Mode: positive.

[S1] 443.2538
175.0862: 100 = C10H11N2O+
443.2526: 48 = C25H35N2O5+ (precursor)
411.2262: 15 = C24H31N2O4+ (CH4O lost)
135.0549: 15 = C7H7N2O+
177.0650: 10 = C9H9N2O2+
425.2418: 9 = C25H33N2O4+ (H2O lost)
365.2213: 8 = C23H29N2O2+ (C2H6O3 lost)
163.0497: 8 = C8H7N2O2+
195.0755: 8 = C9H11N2O3+
203.0812: 7 = C11H11N2O2+
223.1682: 5 = C14H23O2+
393.2202: 5
407.2310: 5 = C25H31N2O3+ (2 H2O lost)
275.3117: 5
379.2342: 5
309.0776: 5
439.1575: 4
397.2470: 4 = C24H33N2O3+ (CH2O2 lost)
231.1745: 4 = C16H23O+
257.2127: 4
248.9659: 4
271.0688: 4
132.9165: 4
60.0295: 4
81.9016: 3
Annotation: Ion C25H35N2O5+, likely [M+H]+ of C25H34N2O5; structure open. Retention time: 2284 s.

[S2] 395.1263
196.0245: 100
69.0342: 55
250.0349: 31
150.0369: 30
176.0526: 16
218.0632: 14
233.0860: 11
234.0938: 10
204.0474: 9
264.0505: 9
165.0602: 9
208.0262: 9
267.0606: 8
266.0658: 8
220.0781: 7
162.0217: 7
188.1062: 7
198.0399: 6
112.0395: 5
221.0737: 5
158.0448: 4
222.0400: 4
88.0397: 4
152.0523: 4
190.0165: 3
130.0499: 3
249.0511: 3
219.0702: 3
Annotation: Candidate ion formulas, none certain: C18H23N2O6S+ (100% of fragment height). Low-mass fragments fit 112.0395 C5H6NO2+, 69.0342 C4H5O+. Retention time: 2285 s.

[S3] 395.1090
196.0245: 100 = C9H10NS2+
69.0342: 58 = C4H5O+
250.0346: 31 = C12H12NOS2+
150.0369: 19 = C8H8NS+
233.0862: 13
176.0527: 12 = C10H10NS+
234.0934: 11 = C13H16NOS+
264.0506: 10 = C13H14NOS2+
266.0657: 9 = C13H16NOS2+
204.0473: 9 = C11H10NOS+
218.0631: 7 = C12H12NOS+
165.0594: 7
267.0626: 6 = C12H15N2OS2+
130.0499: 6 = C5H8NO3+
162.0223: 6 = C5H8NO3S+
188.1069: 5 = C12H14NO+
208.0277: 5
198.0404: 5 = C9H12NS2+
222.0407: 5 = C11H12NS2+
112.0398: 4 = C5H6NO2+
220.0794: 4 = C12H14NOS+
152.0526: 4
249.0514: 3
221.0734: 3
190.0176: 3
88.0397: 3
219.0707: 2
158.0453: 2
Annotation: Ion C18H23N2O4S2+, likely [M+H]+ of C18H22N2O4S2; structure open. This scan alone may not settle the call. Retention time: 2288 s.

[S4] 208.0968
120.0808: 100 = C8H10N+ (C3H4O3 lost)
166.0859: 34 = C9H12NO2+ (C2H2O lost)
162.0907: 17 = C10H12NO+ (CH2O2 lost)
136.0756: 5 = C8H10NO+ (C3H4O2 lost)
91.8834: 5
208.0980: 5 = C11H14NO3+ (precursor)
190.1223: 4
84.9601: 4
148.0750: 4 = C9H10NO+ (C2H4O2 lost)
129.0622: 3
67.0965: 2
Annotation: [M+H]+ of C11H13NO3; best candidate, uncertain: N-acetylphenylalanine, CC(=O)NC(Cc1ccccc1)C(=O)O. Likely class: Carboxylic acids and derivatives. Retention time: 2304 s.
Possible structures for C11H13NO3 [M+H]+ (probability): 61% N-acetylphenylalanine, CC(=O)NC(Cc1ccccc1)C(=O)O; 39% none of these

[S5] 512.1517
152.0525: 100 = C8H10NS+
221.0738: 92 = C11H13N2OS+
118.0321: 73 = C4H8NOS+
204.0474: 67 = C11H10NOS+
150.0369: 67 = C8H8NS+
176.0524: 66 = C10H10NS+
220.0785: 54 = C12H14NOS+
146.0268: 44 = C5H8NO2S+
76.0222: 44 = C2H6NS+
263.0844: 44
130.0498: 39 = C5H8NO3+
281.0945: 37
162.0216: 36 = C5H8NO3S+
144.0476: 33 = C6H10NOS+
69.0342: 30 = C4H5O+
204.0685: 26 = C8H14NO3S+
188.1067: 19 = C12H14NO+
162.0579: 17 = C6H12NO2S+
190.0526: 15 = C7H12NO3S+
112.0394: 10 = C5H6NO2+
178.0314: 10 = C9H8NOS+
203.0638: 10 = C11H11N2S+
218.0629: 9 = C12H12NOS+
84.0451: 8 = C4H6NO+
186.0583: 8 = C8H12NO2S+
168.0475: 8 = C8H10NOS+
193.0789: 8 = C10H13N2S+
252.0505: 7
Annotation: Best ion formula, uncertain: C22H30N3O7S2+. Retention time: 2309 s.

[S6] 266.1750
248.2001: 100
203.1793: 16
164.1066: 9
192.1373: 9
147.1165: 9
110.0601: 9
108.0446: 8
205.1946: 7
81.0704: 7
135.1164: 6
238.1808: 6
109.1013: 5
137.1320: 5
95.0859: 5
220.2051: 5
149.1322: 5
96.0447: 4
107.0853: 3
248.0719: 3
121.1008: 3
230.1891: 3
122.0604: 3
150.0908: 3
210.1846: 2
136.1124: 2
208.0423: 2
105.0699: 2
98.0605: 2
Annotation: Best ion formula, uncertain: C15H24NO3+. Retention time: 2325 s.

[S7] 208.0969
120.0808: 100 = C8H10N+ (C3H4O3 lost)
166.0856: 32 = C9H12NO2+ (C2H2O lost)
162.0915: 17 = C10H12NO+ (CH2O2 lost)
136.0754: 6 = C8H10NO+ (C3H4O2 lost)
84.9600: 5
190.1232: 3
119.1499: 3
76.9084: 3
115.1061: 3
193.9959: 3
91.8774: 3
103.1283: 3
Annotation: [M+H]+ of C11H13NO3; best candidate, uncertain: N-acetylphenylalanine, CC(=O)NC(Cc1ccccc1)C(=O)O. Likely class: Carboxylic acids and derivatives. Retention time: 2329 s.
Possible structures for C11H13NO3 [M+H]+ (probability): 61% N-acetylphenylalanine, CC(=O)NC(Cc1ccccc1)C(=O)O; 39% none of these

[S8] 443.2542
175.0864: 100 = C10H11N2O+
443.2539: 38 = C25H35N2O5+ (precursor)
403.0622: 16
223.1689: 16 = C14H23O2+
425.2444: 14 = C25H33N2O4+ (H2O lost)
135.0547: 11 = C7H7N2O+
177.0648: 9 = C9H9N2O2+
177.1641: 8 = C13H21+
385.0516: 8
258.1524: 8
401.3544: 8
280.8152: 7
273.3387: 7
56.0773: 5
Annotation: Best ion formula, uncertain: C25H35N2O5+. Retention time: 2336 s.

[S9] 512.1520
221.0737: 100 = C11H13N2OS+
152.0525: 81 = C8H10NS+
118.0321: 78 = C4H8NOS+
176.0522: 66 = C10H10NS+
204.0473: 64 = C11H10NOS+
220.0784: 61 = C12H14NOS+
150.0369: 58 = C8H8NS+
146.0266: 48 = C5H8NO2S+
76.0222: 43 = C2H6NS+
263.0841: 40
204.0684: 31 = C8H14NO3S+
144.0473: 31 = C6H10NOS+
281.0948: 30
130.0497: 29 = C5H8NO3+
162.0215: 29 = C5H8NO3S+
69.0342: 23 = C4H5O+
188.1065: 21 = C12H14NO+
190.0527: 14 = C7H12NO3S+
162.0575: 14 = C6H12NO2S+
186.0577: 11 = C8H12NO2S+
203.0630: 9 = C11H11N2S+
84.0449: 8 = C4H6NO+
193.0789: 8 = C10H13N2S+
112.0393: 8 = C5H6NO2+
218.0629: 7 = C12H12NOS+
307.1095: 7 = C15H19N2O3S+
178.0318: 7 = C9H8NOS+
88.0397: 6 = C3H6NO2+
Annotation: Best ion formula, uncertain: C22H30N3O7S2+. Retention time: 2337 s.

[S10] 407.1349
343.1182: 100 = C20H15N4O2+ (CH2O2 + H2O lost)
232.0712: 14 = C11H10N3O3+
361.1279: 11 = C20H17N4O3+ (CH2O2 lost)
260.0659: 10 = C12H10N3O4+
315.1238: 6
241.0729: 6
389.1246: 4 = C21H17N4O4+ (H2O lost)
368.1667: 4
90.0384: 4
214.0625: 4
311.1732: 3
104.0172: 3
77.8936: 3
98.0945: 3
Annotation: Ion C21H19N4O5+, likely [M+H]+ of C21H18N4O5; structure open. Likely class: Carboxylic acids and derivatives. Retention time: 2337 s.

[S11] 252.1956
211.1436: 100
86.0969: 68 = C5H12N+
252.1949: 56 = C15H26NO2+ (precursor)
234.1847: 36 = C15H24NO+ (H2O lost)
98.0605: 11 = C5H8NO+
164.1065: 11 = C10H14NO+ (C5H12O lost)
110.0602: 10 = C6H8NO+
138.0909: 9 = C8H12NO+
152.1065: 8 = C9H14NO+
175.1476: 8 = C13H19+ (C2H7NO2 lost)
95.0860: 7 = C7H11+
183.1488: 5
81.0705: 5 = C6H9+
217.1599: 4 = C15H21O+ (H2O + NH3 lost)
84.0449: 4
89.8970: 3
125.8837: 3
70.0657: 3
120.0542: 3
237.1416: 3
78.9889: 3
55.0551: 3
Annotation: Best ion formula, uncertain: C15H26NO2+. Retention time: 2364 s.

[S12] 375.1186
313.1174: 100 = C17H17N2O4+ (CH2O3 lost)
315.0972: 60 = C16H15N2O5+ (C2H4O2 lost)
178.0491: 31 = C9H8NO3+
311.1024: 28 = C17H15N2O4+ (CH2O2 + H2O lost)
271.1061: 22 = C15H15N2O3+
357.1078: 13 = C18H17N2O6+ (H2O lost)
298.0944: 10
295.1086: 9 = C17H15N2O3+ (CH4O4 lost)
283.1089: 7 = C16H15N2O3+ (C2H4O4 lost)
297.0869: 7 = C16H13N2O4+ (C2H6O3 lost)
143.9476: 6
110.1274: 6
156.0918: 6
156.1716: 5
127.1662: 5
141.8653: 5
Annotation: Best ion formula, uncertain: C18H19N2O7+. This scan alone may not settle the call. Retention time: 2369 s.

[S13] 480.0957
130.0497: 100 = C5H8NO3+
122.0270: 35 = C3H8NO2S+
257.0438: 27
84.0449: 22 = C4H6NO+
299.0542: 13
229.0488: 13 = C13H9O4+
271.0594: 12
164.0372: 8 = C5H10NO3S+
253.0486: 7 = C15H9O4+
243.0647: 5 = C14H11O4+
76.0223: 4 = C2H6NS+
146.0270: 4
118.0319: 3
317.0635: 3
56.0503: 2
88.0396: 2
Annotation: Ion C21H22NO10S+, likely [M+H]+ of C21H21NO10S; structure open. This scan alone may not settle the call. Retention time: 2371 s.

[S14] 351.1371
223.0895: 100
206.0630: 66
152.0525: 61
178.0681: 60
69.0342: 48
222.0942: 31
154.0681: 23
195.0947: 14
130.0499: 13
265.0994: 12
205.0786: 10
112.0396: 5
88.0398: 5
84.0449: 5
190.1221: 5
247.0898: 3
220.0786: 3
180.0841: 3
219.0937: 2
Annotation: Candidate ion formulas, none certain: C17H23N2O4S+ (100% of fragment height). Losses from the precursor: C5H7NO3 to 222.0942, C6H10O4 to 205.0786. Low-mass fragments fit 130.0499 C5H8NO3+, 112.0396 C5H6NO2+, 88.0398 C3H6NO2+, 69.0342 C4H5O+. Retention time: 2383 s.

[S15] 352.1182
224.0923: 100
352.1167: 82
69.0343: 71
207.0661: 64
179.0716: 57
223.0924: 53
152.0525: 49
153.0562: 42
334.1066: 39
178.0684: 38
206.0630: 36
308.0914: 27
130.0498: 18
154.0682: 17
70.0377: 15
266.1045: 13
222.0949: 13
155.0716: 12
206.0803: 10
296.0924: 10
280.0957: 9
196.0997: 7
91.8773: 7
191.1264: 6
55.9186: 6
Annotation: Ion C20H18NO5+, likely [M+H]+ of C20H17NO5; structure open. Retention time: 2384 s.

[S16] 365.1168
150.0369: 100 = C8H8NS+
69.0342: 81 = C4H5O+
176.0524: 45 = C10H10NS+
204.0472: 26 = C11H10NOS+
178.0165: 22 = C5H8NO4S+
220.0785: 20 = C12H14NOS+
152.0526: 16 = C8H10NS+
188.1065: 16 = C12H14NO+
218.0628: 16 = C12H12NOS+
128.0341: 12 = C5H6NO3+
221.0739: 11 = C11H13N2OS+
146.0445: 7 = C5H8NO4+
279.0782: 4
187.0985: 3
178.0677: 3
203.0627: 3
261.0690: 2
74.0064: 2
246.0417: 2
127.0386: 2
120.0111: 2
193.0789: 2
Annotation: Best ion formula, uncertain: C17H21N2O5S+. Retention time: 2408 s.

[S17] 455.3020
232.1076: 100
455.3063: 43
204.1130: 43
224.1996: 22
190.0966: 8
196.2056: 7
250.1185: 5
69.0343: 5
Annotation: Candidate ion formulas, none certain: C26H39N4O3+ (100% of fragment height). Retention time: 2410 s.

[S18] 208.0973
120.0808: 100 = C8H10N+ (C3H4O3 lost)
166.0859: 32 = C9H12NO2+ (C2H2O lost)
162.0913: 17 = C10H12NO+ (CH2O2 lost)
136.0757: 4
148.0766: 3
190.1227: 3
197.9283: 3
119.9880: 3
84.9605: 3
Annotation: [M+H]+ of C11H13NO3; best candidate, uncertain: N-acetylphenylalanine, CC(=O)NC(Cc1ccccc1)C(=O)O. Likely class: Carboxylic acids and derivatives. Retention time: 2410 s.
Possible structures for C11H13NO3 [M+H]+ (probability): 61% N-acetylphenylalanine, CC(=O)NC(Cc1ccccc1)C(=O)O; 39% none of these

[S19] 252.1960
211.1436: 100
234.1846: 85 = C15H24NO+ (H2O lost)
86.0969: 57 = C5H12N+
135.1165: 27 = C10H15+
177.1633: 17 = C13H21+ (C2H5NO2 lost)
98.0601: 11 = C5H8NO+
252.1951: 7 = C15H26NO2+ (precursor)
107.0856: 5 = C8H11+
95.0862: 5 = C7H11+
121.1010: 5 = C9H13+
164.1057: 4
191.1790: 4
234.1491: 3
70.0657: 3
79.0020: 3
104.0969: 3
126.8272: 3
94.0287: 3
79.0550: 3
Annotation: Best ion formula, uncertain: C15H26NO2+. Retention time: 2423 s.

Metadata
Species: Streptomyces coelicolor
MS platform: Diones UltiMate 3000
Preparation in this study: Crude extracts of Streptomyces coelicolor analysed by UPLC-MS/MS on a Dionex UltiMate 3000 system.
Dataset: Streptomyces data August 2019
Tags: Streptomyces
Repository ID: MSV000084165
